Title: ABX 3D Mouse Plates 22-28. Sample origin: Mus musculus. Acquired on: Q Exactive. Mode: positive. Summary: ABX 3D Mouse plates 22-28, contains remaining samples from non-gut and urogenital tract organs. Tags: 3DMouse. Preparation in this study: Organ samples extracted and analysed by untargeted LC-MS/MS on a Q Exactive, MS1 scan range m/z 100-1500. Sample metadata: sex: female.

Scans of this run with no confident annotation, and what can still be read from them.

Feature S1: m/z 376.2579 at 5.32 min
57.070 [14] "C4H9+ (*C(C)(C)C)"
91.054 [1] "C7H7+"
93.070 [1]
95.085 [1] "C7H11+"
99.080 [1]
107.085 [1]
117.069 [2] "C9H9+"
126.054 [1] "C6H8NO2+"
129.054 [1] "C6H9O3+"
131.085 [1]
149.097 [1]
169.100 [1]
184.073 [1]
197.080 [2]
209.128 [8] "C11H17N2O2+"
210.112 [1] "C11H16NO3+"
218.129 [2] "C12H16N3O+"
219.112 [1] "C12H15N2O2+"
275.174 [3] "C16H23N2O2+ (*c1cc(NC(=O)C(C)(C)C)cc(NC(=O)C(C)(C)C)c1)"
292.201 [7] "C16H26N3O2+ (*Nc1cc(NC(=O)C(C)(C)C)cc(NC(=O)C(C)(C)C)c1)"
293.185 [8] "C16H25N2O3+ loss of C5H9N"
302.185 [17] "C17H24N3O2+ loss of C4H10O"
302.213 [1]
358.248 [2] "C21H32N3O2+ loss of H2O"
376.259 [100] "precursor"
[M+H]+ of C21H33N3O3, probably CC(C)(C)C(=O)Nc1cc(NC(=O)C(C)(C)C)cc(NC(=O)C(C)(C)C)c1.
Possible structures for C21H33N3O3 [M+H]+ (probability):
  73% CC(C)(C)C(=O)Nc1cc(NC(=O)C(C)(C)C)cc(NC(=O)C(C)(C)C)c1
  27% none of these

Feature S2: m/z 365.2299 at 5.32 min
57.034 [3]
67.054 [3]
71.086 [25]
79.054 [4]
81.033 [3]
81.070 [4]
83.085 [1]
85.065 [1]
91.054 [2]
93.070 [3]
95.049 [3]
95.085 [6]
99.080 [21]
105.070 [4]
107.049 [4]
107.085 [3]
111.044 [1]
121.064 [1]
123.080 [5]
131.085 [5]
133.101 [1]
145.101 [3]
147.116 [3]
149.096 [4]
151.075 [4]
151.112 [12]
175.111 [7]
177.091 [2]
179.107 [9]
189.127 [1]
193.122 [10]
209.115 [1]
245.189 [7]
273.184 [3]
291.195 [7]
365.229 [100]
Small ions: 151.112 C10H15O+, 149.096 C10H13O+, 147.116 C11H15+, 145.101 C11H13+, 133.101 C10H13+, 131.085 C10H11+, 111.044 C6H7O2+, 107.085 C8H11+, 107.049 C7H7O+, 105.070 C8H9+, 99.080 C6H11O+, 95.085 C7H11+, 95.049 C6H7O+, 93.070 C7H9+, 91.054 C7H7+, 83.085 C6H11+, 81.070 C6H9+, 81.033 C5H5O+, 79.054 C6H7+, 71.086 C5H11+, 67.054 C5H7+, 57.034 C3H5O+. Candidate ion formulas, none certain: C21H33O5+ (100% of fragment height). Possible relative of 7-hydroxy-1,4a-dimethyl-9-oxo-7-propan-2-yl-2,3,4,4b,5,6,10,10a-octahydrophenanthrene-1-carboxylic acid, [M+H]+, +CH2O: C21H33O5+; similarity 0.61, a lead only.

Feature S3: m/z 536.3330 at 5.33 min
60.081 [3]
86.096 [15] "C5H12N+"
104.107 [60] "C5H14NO+"
124.999 [5] "C2H6O4P+"
184.073 [100] "C5H15NO4P+"
185.076 [4]
536.328 [5] "precursor"
Tentatively the lipid LPC 18:2;O (C26H50NO8P, [M+H]+).

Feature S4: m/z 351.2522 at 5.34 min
55.055 [19] "C4H7+"
57.034 [12] "C3H5O+"
67.054 [64] "C5H7+"
69.070 [31] "C5H9+"
71.086 [42] "C5H11+"
79.054 [34] "C6H7+"
81.070 [75] "C6H9+"
83.086 [28] "C6H11+"
91.054 [26] "C7H7+"
93.070 [61] "C7H9+"
95.085 [67] "C7H11+"
97.101 [17] "C7H13+"
99.080 [34] "C6H11O+"
105.070 [38] "C8H9+"
107.085 [51] "C8H11+"
109.101 [37] "C8H13+"
119.085 [46] "C9H11+"
121.101 [27] "C9H13+"
123.117 [13] "C9H15+"
125.096 [12] "C8H13O+"
133.101 [39] "C10H13+"
135.117 [31] "C10H15+"
137.096 [12] "C9H13O+"
145.101 [13] "C11H13+"
147.117 [43] "C11H15+"
149.132 [27] "C11H17+"
151.111 [19] "C10H15O+"
161.132 [46] "C12H17+"
171.116 [14] "C13H15+"
175.148 [24] "C13H19+"
185.132 [13] "C14H17+"
231.210 [19] "C17H27+"
241.195 [20] "C18H25+"
259.205 [47] "C18H27O+ loss of C3H8O3"
277.215 [51] "C18H29O2+ loss of C3H6O2"
351.252 [100] "precursor"
Tentatively the lipid MG 18:3;O (C21H36O5, [M+H-H2O]+).

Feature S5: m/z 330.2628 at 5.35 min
55.018 [4]
55.055 [16] "C4H7+"
67.054 [17] "C5H7+"
69.034 [3]
71.086 [9] "C5H11+"
73.927 [3]
81.070 [16] "C6H9+"
83.085 [9] "C6H11+"
93.070 [9] "C7H9+"
95.086 [4] "C7H11+"
97.101 [61] "C7H13+"
99.080 [5] "C6H11O+"
105.070 [4] "C8H9+"
107.049 [4]
107.085 [20] "C8H11+"
109.101 [6] "C8H13+"
111.137 [4]
117.071 [4] "C9H9+"
125.096 [90] "C8H13O+"
126.100 [5]
135.080 [4] "C9H11O+"
143.107 [4] "C8H15O2+"
149.132 [4] "C11H17+"
151.112 [5] "C10H15O+"
161.133 [5] "C12H17+"
171.102 [22] "C9H15O3+"
183.117 [4]
189.112 [100] "C9H17O4+"
190.115 [5]
215.144 [5]
264.986 [3]
277.215 [54] "C18H29O2+ loss of 2 H2O + NH3"
295.223 [5]
299.203 [5]
311.161 [6]
312.165 [6]
C18H36NO4+; most likely C18H32O4 as [M+NH4]+. No structure assigned.
Possible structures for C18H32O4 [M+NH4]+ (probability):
  49% 9-[(Z)-non-2-enoxy]-9-oxononanoic acid, CCCCCCC=CCOC(=O)CCCCCCCC(=O)O
  51% none of these

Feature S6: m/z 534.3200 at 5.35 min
60.081 [4]
86.096 [27] "C5H12N+"
104.107 [99] "C5H14NO+"
125.000 [5] "C2H6O4P+"
184.073 [100] "C5H15NO4P+"
366.129 [3]
398.387 [3]
416.093 [3]
482.330 [3]
534.320 [9] "precursor"
Probably PC 18:2, C26H48NO8P, as [M+H]+.

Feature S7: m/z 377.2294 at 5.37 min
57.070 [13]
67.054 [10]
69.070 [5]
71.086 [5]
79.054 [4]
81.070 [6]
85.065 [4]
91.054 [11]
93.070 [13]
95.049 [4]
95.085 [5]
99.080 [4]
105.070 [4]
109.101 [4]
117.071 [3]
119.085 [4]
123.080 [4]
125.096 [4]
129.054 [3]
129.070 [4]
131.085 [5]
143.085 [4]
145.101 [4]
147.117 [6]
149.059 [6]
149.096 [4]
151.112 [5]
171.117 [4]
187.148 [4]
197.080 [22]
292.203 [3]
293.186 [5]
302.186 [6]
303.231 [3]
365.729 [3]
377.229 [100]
Small ions: 171.117 C13H15+, 151.112 C10H15O+, 149.096 C10H13O+, 147.117 C11H15+, 145.101 C11H13+, 143.085 C11H11+, 131.085 C10H11+, 129.070 C10H9+, 129.054 C6H9O3+, 125.096 C8H13O+, 123.080 C8H11O+, 119.085 C9H11+, 109.101 C8H13+, 105.070 C8H9+, 99.080 C6H11O+, 95.085 C7H11+, 95.049 C6H7O+, 93.070 C7H9+, 91.054 C7H7+, 85.065 C5H9O+, 81.070 C6H9+, 79.054 C6H7+, 71.086 C5H11+, 69.070 C5H9+, 67.054 C5H7+, 57.070 C4H9+. Commonly read as 91.054 (benzyl or tropylium), though other structures fit.

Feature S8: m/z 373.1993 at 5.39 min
54.025 [4]
63.052 [6]
67.054 [5] "C5H7+"
69.070 [9] "C5H9+"
79.054 [6] "C6H7+"
81.070 [7] "C6H9+"
91.054 [6] "C7H7+"
91.947 [6]
93.070 [11] "C7H9+"
95.049 [10] "C6H7O+"
95.085 [6] "C7H11+"
105.070 [25] "C8H9+"
107.049 [14] "C7H7O+"
107.085 [9] "C8H11+"
117.070 [6] "C9H9+"
119.085 [11] "C9H11+"
129.054 [8] "C6H9O3+"
131.085 [11] "C10H11+"
133.064 [7] "C9H9O+"
133.101 [10] "C10H13+"
145.064 [6] "C10H9O+"
147.080 [7] "C10H11O+"
159.081 [6] "C11H11O+"
159.116 [9] "C12H15+"
187.111 [6] "C13H15O+"
191.909 [7]
201.127 [30] "C14H17O+"
207.116 [7]
243.137 [7] "C16H19O2+"
341.209 [8]
355.227 [10]
373.198 [100] "precursor"
Tentative composition C20H30NaO5+. A better scan would help confirm this.
Possible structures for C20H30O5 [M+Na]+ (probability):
  18% O=C1OC(CO)(COC(=O)C2CCCCC2)CC1=CC1CCCCC1
  82% none of these

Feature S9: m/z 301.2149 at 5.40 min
65.998 [7]
67.054 [7] "C5H7+"
71.086 [9] "C5H11+"
81.070 [11] "C6H9+"
91.054 [13] "C7H7+"
93.070 [11] "C7H9+"
95.085 [8] "C7H11+"
102.994 [8]
105.070 [12] "C8H9+"
129.070 [9] "C10H9+"
131.085 [27] "C10H11+"
133.101 [8] "C10H13+"
159.116 [8] "C12H15+"
173.133 [9] "C13H17+"
185.133 [11] "C14H17+"
189.127 [8] "C13H17O+"
199.113 [9]
213.127 [9] "C15H17O+ loss of C5H12O"
245.048 [34]
283.206 [30] "C20H27O+ loss of H2O"
301.215 [100] "precursor"
The ion is C20H29O2+.

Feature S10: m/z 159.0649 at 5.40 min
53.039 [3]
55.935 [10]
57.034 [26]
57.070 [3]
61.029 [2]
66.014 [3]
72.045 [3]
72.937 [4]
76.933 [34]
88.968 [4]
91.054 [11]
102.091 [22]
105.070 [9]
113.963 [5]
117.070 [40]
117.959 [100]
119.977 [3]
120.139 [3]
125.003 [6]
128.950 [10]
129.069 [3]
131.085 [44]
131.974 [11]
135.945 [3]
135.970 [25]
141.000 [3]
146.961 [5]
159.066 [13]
Tentative composition C7H11O4+. A better scan would help confirm this. Some main peaks are unassigned, so the spectrum may be mixed.

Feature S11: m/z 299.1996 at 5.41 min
57.034 [6] "C3H5O+"
67.054 [8] "C5H7+"
69.070 [6] "C5H9+"
71.915 [6]
79.054 [9] "C6H7+"
81.070 [14] "C6H9+"
85.065 [9] "C5H9O+"
91.054 [10] "C7H7+"
93.070 [8] "C7H9+"
95.085 [9] "C7H11+"
105.070 [10] "C8H9+"
107.049 [9] "C7H7O+"
117.070 [14] "C9H9+"
119.085 [8] "C9H11+"
121.101 [9] "C9H13+"
122.962 [7]
129.069 [14] "C10H9+"
131.087 [9]
133.101 [8] "C10H13+"
143.085 [10] "C11H11+"
147.080 [11] "C10H11O+"
157.101 [10] "C12H13+"
169.101 [10] "C13H13+"
171.117 [14] "C13H15+"
183.116 [13] "C14H15+"
185.097 [12]
185.132 [8] "C14H17+"
211.147 [9] "C16H19+ loss of C4H8O2"
221.868 [7]
253.195 [8] "C19H25+ loss of CH2O2"
267.173 [11] "C19H23O+ loss of CH4O"
281.188 [25]
299.200 [100] "precursor"
The ion is C20H27O2+.

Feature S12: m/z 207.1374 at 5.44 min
55.018 [5] "C3H3O+"
67.054 [18] "C5H7+"
69.070 [7] "C5H9+"
71.086 [67] "C5H11+"
79.054 [16] "C6H7+"
81.033 [9] "C5H5O+"
81.070 [26] "C6H9+"
84.960 [100]
91.054 [33] "C7H7+"
93.070 [10] "C7H9+"
95.049 [7] "C6H7O+"
95.086 [8] "C7H11+"
99.080 [27] "C6H11O+"
102.970 [9]
105.069 [26] "C8H9+"
107.049 [30] "C7H7O+"
107.085 [6] "C8H11+"
109.065 [9] "C7H9O+ loss of C6H10O"
115.964 [49]
119.086 [16] "C9H11+ loss of C4H8O2"
125.986 [17]
131.086 [5] "C10H11+ loss of C3H8O2"
133.065 [24] "C9H9O+ loss of C4H10O"
133.101 [48] "C10H13+ loss of C3H6O2"
133.974 [9]
143.085 [6] "C11H11+ loss of C2H8O2"
143.997 [25]
147.080 [26] "C10H11O+ loss of C3H8O"
147.116 [58] "C11H15+ loss of C2H4O2"
157.101 [5] "C12H13+ loss of CH6O2"
161.096 [10] "C11H13O+ loss of C2H6O"
165.127 [6] "C11H17O+ loss of C2H2O"
165.991 [5]
175.111 [7] "C12H15O+ loss of CH4O"
189.162 [7]
207.138 [28] "precursor"
Tentative composition C13H19O2+.

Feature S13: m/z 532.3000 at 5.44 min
67.922 [2]
86.096 [17] "C5H12N+"
104.107 [100] "C5H14NO+"
129.054 [3]
184.073 [4]
347.056 [3]
349.235 [4] "C19H34NaO4+"
407.831 [3]
450.051 [3]
473.227 [40] "C21H39NaO8P+ loss of C3H9N"
473.475 [3]
C24H48NNaO8P+; most likely C24H48NO8P as [M+Na]+. No structure assigned. Class: Glycerophospholipids.

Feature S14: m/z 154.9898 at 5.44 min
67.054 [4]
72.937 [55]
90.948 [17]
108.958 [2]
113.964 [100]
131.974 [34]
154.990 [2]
Reads as inorganic or metal-containing ion.

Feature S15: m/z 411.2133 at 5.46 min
176.782 [2]
184.073 [3] "C9H12O4+•"
216.031 [2]
247.093 [17] "C12H16NaO4+"
266.064 [3]
411.213 [100] "precursor"
Tentative composition C23H32NaO5+.

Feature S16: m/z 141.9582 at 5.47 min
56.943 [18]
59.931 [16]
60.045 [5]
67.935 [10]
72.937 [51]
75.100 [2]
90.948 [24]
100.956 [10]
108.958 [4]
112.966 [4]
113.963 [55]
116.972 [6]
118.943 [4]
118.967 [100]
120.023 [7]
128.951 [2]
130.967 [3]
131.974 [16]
Reads as inorganic or metal-containing ion.
